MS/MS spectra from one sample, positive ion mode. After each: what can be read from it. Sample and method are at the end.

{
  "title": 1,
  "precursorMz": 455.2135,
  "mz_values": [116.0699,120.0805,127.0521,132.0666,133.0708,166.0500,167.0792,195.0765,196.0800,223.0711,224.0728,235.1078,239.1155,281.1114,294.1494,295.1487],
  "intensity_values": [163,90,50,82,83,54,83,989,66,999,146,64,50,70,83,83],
  "annotation": ["C5H10NO2+","C8H10N+","","","","C8H8NO3+","","C9H11N2O3+","","C10H11N2O4+","","C12H15N2O3+","","","C19H20NO2+",""]
}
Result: Best ion formula, uncertain: C20H31N4O8+. Another ion of the same compound would help confirm this. RT = 2.2 min

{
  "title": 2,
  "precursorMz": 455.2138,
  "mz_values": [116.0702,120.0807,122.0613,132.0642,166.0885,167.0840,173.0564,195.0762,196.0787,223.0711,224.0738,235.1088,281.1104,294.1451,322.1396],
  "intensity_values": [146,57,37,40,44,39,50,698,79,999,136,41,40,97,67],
  "annotation": ["C5H10NO2+","C8H10N+","","","","","C6H9N2O4+","C9H11N2O3+","","C10H11N2O4+","","C12H15N2O3+","","C14H20N3O4+","C15H20N3O5+"]
}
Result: Best ion formula, uncertain: C20H31N4O8+. Another ion of the same compound would help confirm this. RT = 2.3 min

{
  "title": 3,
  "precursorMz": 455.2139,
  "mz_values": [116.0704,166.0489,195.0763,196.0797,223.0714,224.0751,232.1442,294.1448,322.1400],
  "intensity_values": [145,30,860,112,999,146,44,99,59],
  "annotation": ["C5H10NO2+","","C9H11N2O3+","","C10H11N2O4+","","C13H18N3O+","C14H20N3O4+","C15H20N3O5+"]
}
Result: Best ion formula, uncertain: C20H31N4O8+. Another ion of the same compound would help confirm this. RT = 2.3 min

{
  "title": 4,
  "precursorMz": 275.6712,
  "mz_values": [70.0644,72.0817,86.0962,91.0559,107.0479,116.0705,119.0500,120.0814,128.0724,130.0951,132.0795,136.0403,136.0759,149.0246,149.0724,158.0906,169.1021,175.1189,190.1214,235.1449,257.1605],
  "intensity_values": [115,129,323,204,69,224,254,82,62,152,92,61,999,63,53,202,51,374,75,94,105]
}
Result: No confident formula. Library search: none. RT = 2.4 min

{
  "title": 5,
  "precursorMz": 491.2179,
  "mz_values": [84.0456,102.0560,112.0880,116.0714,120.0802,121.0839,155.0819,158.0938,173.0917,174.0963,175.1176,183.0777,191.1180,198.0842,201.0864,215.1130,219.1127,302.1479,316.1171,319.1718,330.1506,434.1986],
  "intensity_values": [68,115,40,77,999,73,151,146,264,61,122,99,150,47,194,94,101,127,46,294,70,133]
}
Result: Fragments with one fitting formula: 173.0917 C7H13N2O3+, 155.0819 C7H11N2O2+. No confident formula. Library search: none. RT = 2.5 min

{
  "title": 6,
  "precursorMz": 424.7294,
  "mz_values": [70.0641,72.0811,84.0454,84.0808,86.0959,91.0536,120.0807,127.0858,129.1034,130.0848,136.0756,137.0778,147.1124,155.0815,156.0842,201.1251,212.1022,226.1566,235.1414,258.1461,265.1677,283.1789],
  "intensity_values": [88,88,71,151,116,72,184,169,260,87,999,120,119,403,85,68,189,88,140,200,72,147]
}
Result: Fragments with one fitting formula: 155.0815 C7H11N2O2+, 147.1124 C6H15N2O2+, 136.0756 C8H10NO+, 120.0807 C8H10N+, 84.0808 C5H10N+, 72.0811 C4H10N+. Possible markers: 136.0756 (tyrosine immonium), 120.0807 (phenylalanine immonium), 84.0808 (lysine or pipecolate immonium). No confident formula. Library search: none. RT = 2.7 min

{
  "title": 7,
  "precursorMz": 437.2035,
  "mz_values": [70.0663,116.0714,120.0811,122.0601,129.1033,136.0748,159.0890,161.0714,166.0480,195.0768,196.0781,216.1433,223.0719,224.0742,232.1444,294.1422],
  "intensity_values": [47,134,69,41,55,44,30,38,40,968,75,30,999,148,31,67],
  "annotation": ["","C5H10NO2+","C8H10N+","C7H8NO+","C6H13N2O+","C8H10NO+","","","","C9H11N2O3+","","","C10H11N2O4+","","",""]
}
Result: Best ion formula, uncertain: C20H29N4O7+. RT = 2.9 min

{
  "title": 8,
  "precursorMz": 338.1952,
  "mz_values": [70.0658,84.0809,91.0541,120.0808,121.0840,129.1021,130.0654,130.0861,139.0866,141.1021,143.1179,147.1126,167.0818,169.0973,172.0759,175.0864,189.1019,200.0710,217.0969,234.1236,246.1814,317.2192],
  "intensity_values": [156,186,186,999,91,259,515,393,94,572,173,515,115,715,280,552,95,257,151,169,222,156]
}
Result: Best ion formula, uncertain: C16H29NNaO5+. Another ion of the same compound would help confirm this. RT = 3.0 min

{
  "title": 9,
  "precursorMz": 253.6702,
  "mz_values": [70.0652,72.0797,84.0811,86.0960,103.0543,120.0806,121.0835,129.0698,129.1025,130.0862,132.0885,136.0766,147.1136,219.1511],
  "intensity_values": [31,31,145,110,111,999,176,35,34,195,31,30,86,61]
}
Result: No confident formula. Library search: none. RT = 3.0 min

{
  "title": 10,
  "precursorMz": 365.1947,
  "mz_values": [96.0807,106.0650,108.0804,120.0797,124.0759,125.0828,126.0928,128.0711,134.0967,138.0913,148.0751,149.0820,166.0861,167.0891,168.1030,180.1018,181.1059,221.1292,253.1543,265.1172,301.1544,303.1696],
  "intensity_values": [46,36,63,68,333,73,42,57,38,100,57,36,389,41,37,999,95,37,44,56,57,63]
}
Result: Fragments with one fitting formula: 138.0913 C8H12NO+, 128.0711 C6H10NO2+, 124.0759 C7H10NO+, 108.0804 C7H10N+. No confident formula. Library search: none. RT = 3.2 min

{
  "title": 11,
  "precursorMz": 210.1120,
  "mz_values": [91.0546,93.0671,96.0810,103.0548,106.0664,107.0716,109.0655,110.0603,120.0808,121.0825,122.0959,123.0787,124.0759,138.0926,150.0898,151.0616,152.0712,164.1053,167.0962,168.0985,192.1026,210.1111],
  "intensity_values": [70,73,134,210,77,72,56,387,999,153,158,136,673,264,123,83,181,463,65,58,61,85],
  "annotation": ["C7H7+","","C6H10N+","C8H7+","","","C7H9O+","C6H8NO+","C8H10N+","","C8H12N+","","C7H10NO+","","","","C8H10NO2+","","","","C11H14NO2+","C11H16NO3+ (precursor)"]
}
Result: Ion C11H16NO3+, likely [M+H]+ of C11H15NO3; structure open. RT = 3.3 min

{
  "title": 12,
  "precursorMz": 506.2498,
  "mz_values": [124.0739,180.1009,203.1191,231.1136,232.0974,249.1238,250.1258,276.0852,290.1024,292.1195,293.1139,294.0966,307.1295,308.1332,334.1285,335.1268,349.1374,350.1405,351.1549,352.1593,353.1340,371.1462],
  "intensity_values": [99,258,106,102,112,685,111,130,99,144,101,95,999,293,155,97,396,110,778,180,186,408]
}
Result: No confident formula. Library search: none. RT = 3.3 min

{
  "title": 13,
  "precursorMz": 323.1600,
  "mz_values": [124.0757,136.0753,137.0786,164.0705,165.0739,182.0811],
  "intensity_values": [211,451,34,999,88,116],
  "annotation": ["C7H10NO+","C8H10NO+","","C9H10NO2+","","C9H12NO3+"]
}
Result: Best ion formula, uncertain: C16H23N2O5+. RT = 3.4 min

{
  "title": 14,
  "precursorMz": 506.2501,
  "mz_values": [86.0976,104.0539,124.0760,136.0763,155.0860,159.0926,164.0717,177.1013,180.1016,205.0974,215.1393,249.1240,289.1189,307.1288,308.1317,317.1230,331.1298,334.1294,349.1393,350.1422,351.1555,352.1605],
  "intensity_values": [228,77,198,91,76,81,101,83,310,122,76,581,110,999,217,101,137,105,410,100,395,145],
  "annotation": ["","","C7H10NO+","C8H10NO+","C12H11+","C10H11N2+","C9H10NO2+","","C10H14NO2+","C11H13N2O2+","C10H19N2O3+","C13H17N2O3+","C15H17N2O4+","C15H19N2O5+","","C14H21O8+","C17H19N2O5+","C17H20NO6+","C17H21N2O6+","","C17H23N2O6+",""]
}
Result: Best ion formula, uncertain: C25H36N3O8+. Another ion of the same compound would help confirm this. RT = 3.5 min

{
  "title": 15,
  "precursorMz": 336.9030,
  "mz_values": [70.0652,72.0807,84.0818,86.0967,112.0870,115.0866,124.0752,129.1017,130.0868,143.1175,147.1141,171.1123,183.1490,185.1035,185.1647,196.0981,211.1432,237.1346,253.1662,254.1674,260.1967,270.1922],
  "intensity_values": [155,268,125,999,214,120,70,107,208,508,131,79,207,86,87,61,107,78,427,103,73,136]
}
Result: Fragments with one fitting formula: 115.0866 C5H11N2O+, 112.0870 C5H10N3+, 86.0967 C5H12N+, 72.0807 C4H10N+, 70.0652 C4H8N+. Possible markers: 86.0967 (leucine or isoleucine immonium), 70.0652 (proline immonium). No confident formula. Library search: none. RT = 3.6 min

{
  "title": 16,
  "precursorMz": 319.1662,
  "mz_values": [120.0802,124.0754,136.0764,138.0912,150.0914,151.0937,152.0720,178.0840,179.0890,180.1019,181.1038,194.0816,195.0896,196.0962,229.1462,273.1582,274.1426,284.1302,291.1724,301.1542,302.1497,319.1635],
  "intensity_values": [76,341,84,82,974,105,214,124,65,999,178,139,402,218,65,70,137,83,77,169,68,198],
  "annotation": ["C8H10N+","C7H10NO+","C8H10NO+","C8H12NO+","C9H12NO+","","","","","C10H14NO2+","","C10H12NO3+","C10H13NO3+•","C10H14NO3+","","","","","","C17H21N2O3+","","C17H23N2O4+ (precursor)"]
}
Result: Best ion formula, uncertain: C17H23N2O4+. RT = 3.6 min

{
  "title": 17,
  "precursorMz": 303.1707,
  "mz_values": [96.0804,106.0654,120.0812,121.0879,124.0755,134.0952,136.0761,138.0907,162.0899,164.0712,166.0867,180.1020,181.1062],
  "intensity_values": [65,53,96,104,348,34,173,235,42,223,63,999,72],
  "annotation": ["C6H10N+","C7H8N+","C8H10N+","C8H11N+•","C7H10NO+","","C8H10NO+","C8H12NO+","","C9H10NO2+","C9H12NO2+","C10H14NO2+",""]
}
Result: Best ion formula, uncertain: C17H23N2O3+. RT = 3.6 min

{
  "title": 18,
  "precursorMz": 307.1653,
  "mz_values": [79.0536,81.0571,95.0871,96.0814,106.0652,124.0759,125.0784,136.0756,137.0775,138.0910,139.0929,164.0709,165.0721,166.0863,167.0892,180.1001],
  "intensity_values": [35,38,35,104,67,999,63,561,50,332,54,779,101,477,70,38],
  "annotation": ["","","","C6H10N+","C7H8N+","C7H10NO+","","C8H10NO+","","C8H12NO+","","C9H10NO2+","","C9H12NO2+","",""]
}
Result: The ion is C16H23N2O4+. A better scan would help confirm this. RT = 3.7 min

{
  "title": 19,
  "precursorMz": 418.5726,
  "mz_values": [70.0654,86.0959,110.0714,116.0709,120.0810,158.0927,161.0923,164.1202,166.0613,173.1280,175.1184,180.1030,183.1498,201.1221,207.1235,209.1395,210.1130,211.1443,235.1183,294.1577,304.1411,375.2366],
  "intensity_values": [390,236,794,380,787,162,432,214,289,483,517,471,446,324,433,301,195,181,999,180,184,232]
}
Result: Fragments with one fitting formula: 173.1280 C8H17N2O2+, 161.0923 C6H13N2O3+, 158.0927 C6H12N3O2+, 120.0810 C8H10N+, 116.0709 C5H10NO2+, 110.0714 C5H8N3+, 70.0654 C4H8N+. Possible markers: 120.0810 (phenylalanine immonium), 110.0714 (histidine immonium), 70.0654 (proline immonium). No confident formula. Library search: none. RT = 3.7 min

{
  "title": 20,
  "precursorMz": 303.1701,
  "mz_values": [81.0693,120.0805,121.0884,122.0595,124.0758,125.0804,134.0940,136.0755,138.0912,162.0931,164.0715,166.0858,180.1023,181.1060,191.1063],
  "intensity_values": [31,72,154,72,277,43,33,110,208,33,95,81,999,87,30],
  "annotation": ["","C8H10N+","C8H11N+•","C7H8NO+","C7H10NO+","","","C8H10NO+","C8H12NO+","","C9H10NO2+","C9H12NO2+","C10H14NO2+","",""]
}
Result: Best ion formula, uncertain: C17H23N2O3+. RT = 3.7 min

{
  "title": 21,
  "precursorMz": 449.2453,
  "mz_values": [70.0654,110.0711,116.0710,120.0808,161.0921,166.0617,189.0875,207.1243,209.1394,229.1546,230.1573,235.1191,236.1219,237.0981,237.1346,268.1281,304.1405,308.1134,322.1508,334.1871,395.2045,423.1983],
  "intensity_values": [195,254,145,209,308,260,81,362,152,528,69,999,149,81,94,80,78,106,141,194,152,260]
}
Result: Likely magnesium adduct ion: MgC17H37N4O8+. RT = 3.7 min

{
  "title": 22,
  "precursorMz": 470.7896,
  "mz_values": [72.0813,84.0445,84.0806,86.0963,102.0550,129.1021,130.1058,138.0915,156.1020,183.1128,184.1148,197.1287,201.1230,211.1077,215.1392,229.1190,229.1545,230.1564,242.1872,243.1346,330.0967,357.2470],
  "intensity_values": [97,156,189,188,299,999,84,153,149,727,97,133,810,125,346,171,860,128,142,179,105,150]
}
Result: Fragments with one fitting formula: 156.1020 C8H14NO2+, 138.0915 C8H12NO+, 129.1021 C6H13N2O+, 102.0550 C4H8NO2+, 86.0963 C5H12N+, 84.0806 C5H10N+, 84.0445 C4H6NO+. Possible markers: 86.0963 (leucine or isoleucine immonium), 84.0806 (lysine or pipecolate immonium), 84.0445 (glutamate or glutamine fragment). No confident formula. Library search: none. RT = 3.7 min

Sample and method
Organism: Acinonyx jubatus
Instrument: maXis
Study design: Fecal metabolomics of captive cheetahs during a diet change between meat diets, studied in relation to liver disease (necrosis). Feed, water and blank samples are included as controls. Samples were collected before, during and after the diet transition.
Health: healthy
Treatment: diet change to new meat diet
Material: feces
Method: C18 positive ESI maXis
Project: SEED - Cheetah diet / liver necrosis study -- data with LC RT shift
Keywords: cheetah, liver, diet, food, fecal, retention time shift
